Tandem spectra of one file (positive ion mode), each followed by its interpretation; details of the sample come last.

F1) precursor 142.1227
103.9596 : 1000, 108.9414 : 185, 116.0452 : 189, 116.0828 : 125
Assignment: Best ion formula, uncertain: C8H16NO+. Some main peaks are unassigned, so the spectrum may be mixed. Observed at 11.2 min.

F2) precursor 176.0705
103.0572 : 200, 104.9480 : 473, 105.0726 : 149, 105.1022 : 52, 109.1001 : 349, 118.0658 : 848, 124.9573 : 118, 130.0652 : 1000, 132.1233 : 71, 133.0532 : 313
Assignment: Likely formula C10H9NO2 ([M+H]+, ion C10H10NO2+). Estimated probability 0.85. Observed at 11.2 min.
Annotated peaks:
130.0652 C9H8N+ loss of CH2O2
118.0658 C8H8N+ loss of C2H2O2

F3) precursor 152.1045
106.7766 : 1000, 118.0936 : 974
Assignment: Best ion formula, uncertain: C7H15NNaO+. This ion alone may not settle the call. Observed at 11.3 min.

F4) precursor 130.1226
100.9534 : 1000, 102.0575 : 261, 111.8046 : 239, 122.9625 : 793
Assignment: Best ion formula, uncertain: C7H16NO+. Some main peaks are unassigned, so the spectrum may be mixed. Observed at 11.5 min.

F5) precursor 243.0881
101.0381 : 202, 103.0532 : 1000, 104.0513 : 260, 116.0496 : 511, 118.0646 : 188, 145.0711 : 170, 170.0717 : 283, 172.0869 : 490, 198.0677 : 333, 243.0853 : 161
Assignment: [M+H]+ of C12H10N4O2; best candidate, uncertain: lumichrome, Cc1cc2nc3[nH]c(=O)[nH]c(=O)c3nc2cc1C. Estimated probability 0.61. Observed at 11.9 min.
Annotated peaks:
243.0853 C12H11N4O2+ precursor
198.0677 C11H8N3O+ loss of CH3NO
172.0869 C10H10N3+ loss of C2HNO2
170.0717 C10H8N3+ loss of C2H3NO2
118.0646 C8H8N+ loss of C4H3N3O2
116.0496 C8H6N+ loss of C4H5N3O2
103.0532 C8H7+ loss of C4H4N4O2
101.0381 C8H5+ loss of C4H6N4O2
Ranked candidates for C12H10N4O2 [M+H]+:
lumichrome, Cc1cc2nc3[nH]c(=O)[nH]c(=O)c3nc2cc1C: 0.61
8,9-dimethyl-1H-pyrimido[5,4-c]cinnoline-2,4-dione, Cc1cc2nnc3c(=O)[nH]c(=O)[nH]c3c2cc1C: 0.08
Cc1cc2nc3[nH]c(=O)c(=O)[nH]c3nc2cc1C: 0.05
6,9-dimethyl-1H-benzo[g]pteridine-2,4-dione, Cc1ccc(C)c2nc3c(=O)[nH]c(=O)[nH]c3nc12: 0.05
something else: 0.21

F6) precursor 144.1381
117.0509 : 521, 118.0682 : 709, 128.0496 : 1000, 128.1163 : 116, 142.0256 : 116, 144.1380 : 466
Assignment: Best ion formula, uncertain: C8H18NO+. Some main peaks are unassigned, so the spectrum may be mixed. Observed at 12.9 min.

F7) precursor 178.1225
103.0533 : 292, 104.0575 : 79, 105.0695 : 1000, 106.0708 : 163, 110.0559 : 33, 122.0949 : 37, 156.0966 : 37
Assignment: Best ion formula, uncertain: C11H16NO+. Estimated probability 0.85. Observed at 13.5 min.
Annotated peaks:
105.0695 C8H9+ loss of C3H7NO
103.0533 C8H7+ loss of C3H9NO

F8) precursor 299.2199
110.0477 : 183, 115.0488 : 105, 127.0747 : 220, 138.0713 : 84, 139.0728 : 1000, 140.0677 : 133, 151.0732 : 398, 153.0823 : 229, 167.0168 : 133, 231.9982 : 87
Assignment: Likely formula C13H26N6O2 ([M+H]+, ion C13H27N6O2+). This scan alone may not settle the call. Estimated probability 0.91. Observed at 13.8 min.
Annotated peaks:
127.0747 C7H11O2+ loss of C6H16N6
Ranked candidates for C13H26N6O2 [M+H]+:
2-N,4-N-bis(butoxymethyl)-1,3,5-triazine-2,4,6-triamine, CCCCOCNc1nc(N)nc(NCOCCCC)n1: 0.38
2-N,2-N-bis(butoxymethyl)-1,3,5-triazine-2,4,6-triamine, CCCCOCN(COCCCC)c1nc(N)nc(N)n1: 0.20
something else: 0.42

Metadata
Species: Salinispora
Acquired on: 6520 Quadrupole Time-of-Flight LC/MS
Project: Molecular networking and pattern-based genome mining improves discovery of biosynthetic gene clusters and their products from Salinispora
Repository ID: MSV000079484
